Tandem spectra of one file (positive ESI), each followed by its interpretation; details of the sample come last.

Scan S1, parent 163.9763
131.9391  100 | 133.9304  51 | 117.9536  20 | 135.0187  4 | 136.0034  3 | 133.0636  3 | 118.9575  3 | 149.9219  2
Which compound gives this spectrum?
Reads as inorganic or metal-containing ion. Elutes at 16.8 min.

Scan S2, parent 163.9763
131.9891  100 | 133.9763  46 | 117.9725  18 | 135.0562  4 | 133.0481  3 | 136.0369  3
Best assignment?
Reads as inorganic or metal-containing ion. This scan alone may not settle the call. Elutes at 16.8 min.

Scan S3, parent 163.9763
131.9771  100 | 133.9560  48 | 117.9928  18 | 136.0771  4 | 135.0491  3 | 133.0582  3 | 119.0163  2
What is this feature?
Reads as inorganic or metal-containing ion. Elutes at 16.8 min.

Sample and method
Species: Homo sapiens
MS platform: LTQ Orbitrap Velos (Thermo Scientific)
Sample metadata: material: maternal plasma
Project: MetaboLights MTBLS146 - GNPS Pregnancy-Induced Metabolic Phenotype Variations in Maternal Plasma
Keywords: Homo sapiens
